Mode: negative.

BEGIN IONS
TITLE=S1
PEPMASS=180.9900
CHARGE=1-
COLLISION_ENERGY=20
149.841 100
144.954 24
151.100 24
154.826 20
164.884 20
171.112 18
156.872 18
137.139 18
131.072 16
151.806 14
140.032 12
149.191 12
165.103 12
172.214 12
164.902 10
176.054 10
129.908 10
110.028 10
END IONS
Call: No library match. No formula scored well. The spectrum may be mixed. Retention time: 22.4 min.

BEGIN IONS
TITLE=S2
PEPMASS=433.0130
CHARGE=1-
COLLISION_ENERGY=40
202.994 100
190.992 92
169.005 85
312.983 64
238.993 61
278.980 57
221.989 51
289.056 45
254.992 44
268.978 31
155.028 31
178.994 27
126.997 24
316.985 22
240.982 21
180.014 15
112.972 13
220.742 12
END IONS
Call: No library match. Formula candidates: C13H13N4O9S2- (score 0.40, explains 89%). Retention time: 22.5 min.

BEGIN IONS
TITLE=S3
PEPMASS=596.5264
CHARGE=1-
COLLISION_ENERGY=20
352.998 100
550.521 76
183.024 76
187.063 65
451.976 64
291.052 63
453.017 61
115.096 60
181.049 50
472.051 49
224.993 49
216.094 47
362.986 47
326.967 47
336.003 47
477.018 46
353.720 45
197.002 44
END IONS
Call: Best ion formula, uncertain: C36H70NO5-. Some main peaks are unassigned, so the spectrum may be mixed. The spectrum may be mixed. Retention time: 22.5 min.

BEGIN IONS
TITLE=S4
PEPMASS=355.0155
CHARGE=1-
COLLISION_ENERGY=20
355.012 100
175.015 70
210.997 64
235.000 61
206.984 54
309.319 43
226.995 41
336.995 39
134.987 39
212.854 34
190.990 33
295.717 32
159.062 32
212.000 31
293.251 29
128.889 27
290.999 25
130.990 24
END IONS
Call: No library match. No formula scored well. Neutral losses: CH2O2 + H2O to 290.999. Retention time: 22.6 min.

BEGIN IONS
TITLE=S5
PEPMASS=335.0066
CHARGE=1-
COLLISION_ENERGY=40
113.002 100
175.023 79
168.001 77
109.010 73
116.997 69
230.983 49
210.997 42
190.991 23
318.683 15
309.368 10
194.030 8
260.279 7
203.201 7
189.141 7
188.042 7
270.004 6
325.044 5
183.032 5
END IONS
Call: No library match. No formula scored well. Retention time: 22.6 min.

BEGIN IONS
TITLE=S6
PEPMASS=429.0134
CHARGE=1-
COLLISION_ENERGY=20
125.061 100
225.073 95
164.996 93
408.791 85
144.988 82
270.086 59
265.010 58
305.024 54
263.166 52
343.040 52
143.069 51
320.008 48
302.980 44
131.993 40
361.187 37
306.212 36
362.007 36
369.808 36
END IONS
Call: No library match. No formula scored well. The spectrum may be mixed. Retention time: 22.7 min.

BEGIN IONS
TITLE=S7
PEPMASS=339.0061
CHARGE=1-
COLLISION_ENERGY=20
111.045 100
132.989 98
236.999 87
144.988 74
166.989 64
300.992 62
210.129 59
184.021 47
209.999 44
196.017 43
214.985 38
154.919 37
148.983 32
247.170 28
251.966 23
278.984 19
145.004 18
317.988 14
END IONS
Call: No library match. No formula scored well. The spectrum may be mixed. Retention time: 22.8 min.

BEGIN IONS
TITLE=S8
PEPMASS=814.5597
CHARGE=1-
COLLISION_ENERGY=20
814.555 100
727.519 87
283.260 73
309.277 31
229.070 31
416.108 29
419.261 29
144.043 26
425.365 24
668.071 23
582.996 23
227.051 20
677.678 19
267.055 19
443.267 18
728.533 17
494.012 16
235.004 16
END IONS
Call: The ion is C44H81NO10P-. Retention time: 22.8 min.

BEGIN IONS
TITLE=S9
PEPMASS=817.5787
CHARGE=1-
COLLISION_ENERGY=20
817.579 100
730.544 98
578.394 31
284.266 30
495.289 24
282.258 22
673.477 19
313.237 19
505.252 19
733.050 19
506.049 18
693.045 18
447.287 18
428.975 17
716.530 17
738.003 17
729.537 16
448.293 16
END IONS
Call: Best ion formula, uncertain: C44H83NO10P-. What was isolated is the M+1 isotope of that ion. Retention time: 22.9 min.

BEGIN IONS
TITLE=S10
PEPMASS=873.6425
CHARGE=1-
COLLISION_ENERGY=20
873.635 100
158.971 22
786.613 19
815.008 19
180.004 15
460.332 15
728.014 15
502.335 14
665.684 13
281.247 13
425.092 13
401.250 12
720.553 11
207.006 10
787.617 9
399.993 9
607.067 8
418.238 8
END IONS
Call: The ion is C48H91NO10P-. What was isolated is the M+1 isotope of that ion. Retention time: 22.9 min.

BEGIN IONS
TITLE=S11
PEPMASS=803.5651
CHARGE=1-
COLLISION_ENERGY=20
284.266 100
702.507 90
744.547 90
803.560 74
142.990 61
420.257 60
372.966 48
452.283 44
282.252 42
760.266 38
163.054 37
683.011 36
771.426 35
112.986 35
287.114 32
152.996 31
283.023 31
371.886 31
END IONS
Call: Best ion formula, uncertain: C43H81NO10P-. What was isolated is the M+1 isotope of that ion. The spectrum may be mixed. Retention time: 23.0 min.

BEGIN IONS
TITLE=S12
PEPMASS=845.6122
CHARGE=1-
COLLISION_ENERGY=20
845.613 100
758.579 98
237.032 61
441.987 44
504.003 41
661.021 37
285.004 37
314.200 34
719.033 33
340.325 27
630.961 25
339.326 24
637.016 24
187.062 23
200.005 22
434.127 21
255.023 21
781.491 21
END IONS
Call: Best ion formula, uncertain: C46H87NO10P-. What was isolated is the M+1 isotope of that ion. Retention time: 23.0 min.

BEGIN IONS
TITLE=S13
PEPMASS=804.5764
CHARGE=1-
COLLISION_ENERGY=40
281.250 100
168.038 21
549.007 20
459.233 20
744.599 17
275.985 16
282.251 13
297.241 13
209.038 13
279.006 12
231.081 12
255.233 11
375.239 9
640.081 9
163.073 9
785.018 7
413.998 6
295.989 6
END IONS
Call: The ion is C43H83NO10P-. Retention time: 23.0 min.

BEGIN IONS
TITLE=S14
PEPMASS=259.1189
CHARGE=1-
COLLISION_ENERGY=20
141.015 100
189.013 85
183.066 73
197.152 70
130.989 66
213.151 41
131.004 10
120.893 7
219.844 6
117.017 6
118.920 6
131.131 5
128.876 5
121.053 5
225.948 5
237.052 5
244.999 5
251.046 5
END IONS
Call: Best ion formula, uncertain: C12H19O6-. Some main peaks are unassigned, so the spectrum may be mixed. The spectrum may be mixed. Retention time: 23.1 min.

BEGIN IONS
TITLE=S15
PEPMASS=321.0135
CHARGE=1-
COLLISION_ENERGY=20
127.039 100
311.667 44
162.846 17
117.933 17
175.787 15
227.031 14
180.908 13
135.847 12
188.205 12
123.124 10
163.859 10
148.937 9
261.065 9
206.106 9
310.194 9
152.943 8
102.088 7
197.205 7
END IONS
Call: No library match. No formula scored well. Neutral losses: C8H13NO5 to 117.933. Retention time: 27.7 min.

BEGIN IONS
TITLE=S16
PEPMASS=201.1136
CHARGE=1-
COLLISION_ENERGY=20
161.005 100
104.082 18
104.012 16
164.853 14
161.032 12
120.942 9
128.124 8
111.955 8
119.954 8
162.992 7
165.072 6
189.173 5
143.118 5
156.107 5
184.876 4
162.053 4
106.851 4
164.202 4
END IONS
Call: Best ion formula, uncertain: C10H17O4-. A better scan would help confirm this. Some main peaks are unassigned, so the spectrum may be mixed. Retention time: 27.9 min.

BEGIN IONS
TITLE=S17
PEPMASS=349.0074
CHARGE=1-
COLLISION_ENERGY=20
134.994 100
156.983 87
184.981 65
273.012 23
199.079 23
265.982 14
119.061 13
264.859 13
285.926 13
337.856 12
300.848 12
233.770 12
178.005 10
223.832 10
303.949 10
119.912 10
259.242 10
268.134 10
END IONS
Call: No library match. No formula scored well. Neutral losses: C2H7N to 303.949. Retention time: 28.1 min.

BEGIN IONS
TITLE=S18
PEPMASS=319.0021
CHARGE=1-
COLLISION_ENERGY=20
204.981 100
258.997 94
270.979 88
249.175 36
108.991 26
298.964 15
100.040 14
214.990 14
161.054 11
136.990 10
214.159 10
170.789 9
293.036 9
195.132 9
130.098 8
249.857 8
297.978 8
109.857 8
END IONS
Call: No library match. No formula scored well. Retention time: 28.1 min.

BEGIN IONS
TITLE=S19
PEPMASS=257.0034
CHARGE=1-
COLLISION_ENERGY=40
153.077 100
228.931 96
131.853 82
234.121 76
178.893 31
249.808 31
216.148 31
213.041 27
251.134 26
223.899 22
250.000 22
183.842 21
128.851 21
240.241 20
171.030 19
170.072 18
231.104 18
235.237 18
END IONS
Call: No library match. No formula scored well. Retention time: 28.1 min.

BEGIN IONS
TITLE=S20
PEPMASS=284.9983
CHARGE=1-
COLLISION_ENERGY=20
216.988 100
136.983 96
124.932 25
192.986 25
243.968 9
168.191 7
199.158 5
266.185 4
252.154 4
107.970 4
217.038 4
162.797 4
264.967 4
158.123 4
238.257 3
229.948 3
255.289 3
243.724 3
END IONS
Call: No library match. Formula candidates: C10H6FN2O5S- (score 0.22, explains 32%). Retention time: 28.4 min.

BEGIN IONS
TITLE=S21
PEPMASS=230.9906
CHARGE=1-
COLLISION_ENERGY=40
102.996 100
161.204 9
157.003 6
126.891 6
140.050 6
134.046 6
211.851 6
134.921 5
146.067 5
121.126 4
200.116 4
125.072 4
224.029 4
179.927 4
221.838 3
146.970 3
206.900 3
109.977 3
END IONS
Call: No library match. Formula candidates: C7H7N2O3S2- (score 0.17, explains 20%). Retention time: 28.4 min.

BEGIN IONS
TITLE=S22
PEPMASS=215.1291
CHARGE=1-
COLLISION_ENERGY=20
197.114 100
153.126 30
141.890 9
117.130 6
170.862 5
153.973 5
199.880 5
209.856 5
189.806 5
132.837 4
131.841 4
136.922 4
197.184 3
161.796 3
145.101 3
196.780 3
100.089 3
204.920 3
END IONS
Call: Tentatively Undecanedioic acid, O=C(O)CCCCCCCCCC(=O)O (C11H20O4, [M-H]-). Some main peaks are unassigned, so the spectrum may be mixed. Retention time: 28.5 min.

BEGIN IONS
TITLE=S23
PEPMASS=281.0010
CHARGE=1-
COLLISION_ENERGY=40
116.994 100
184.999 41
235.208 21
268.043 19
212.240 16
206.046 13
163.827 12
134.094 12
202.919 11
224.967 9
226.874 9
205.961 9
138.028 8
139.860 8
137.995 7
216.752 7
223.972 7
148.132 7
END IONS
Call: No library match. No formula scored well. Retention time: 28.6 min.

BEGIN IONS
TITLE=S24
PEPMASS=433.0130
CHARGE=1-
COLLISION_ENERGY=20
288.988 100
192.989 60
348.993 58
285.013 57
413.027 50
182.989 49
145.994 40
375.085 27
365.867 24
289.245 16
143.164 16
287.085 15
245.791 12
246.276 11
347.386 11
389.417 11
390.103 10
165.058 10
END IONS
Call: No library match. Formula candidates: C13H13N4O9S2- (score 0.10, explains 49%). Retention time: 28.8 min.

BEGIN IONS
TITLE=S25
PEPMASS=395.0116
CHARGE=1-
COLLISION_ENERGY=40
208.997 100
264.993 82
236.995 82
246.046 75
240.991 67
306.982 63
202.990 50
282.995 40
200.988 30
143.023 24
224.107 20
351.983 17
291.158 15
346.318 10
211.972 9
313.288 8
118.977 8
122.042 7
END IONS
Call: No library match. Formula candidates: C16H12ClN2O6S- (score 0.25, explains 78%). Retention time: 29.3 min.

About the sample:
Mass spectrometer: Agilent 6560 Ion Mobility
Method: negative mode, DDA, reversed phase lipidomics
Run type: pooled QC
Run details: chromatography: Reversed phase; Thermo Hypersil GOLD aQ (100 x 2.1mm,1.9um); material: Kidney
Data set: Hypertonic stress promotes intracellular lipid accumulation via glutamine anaplerosis
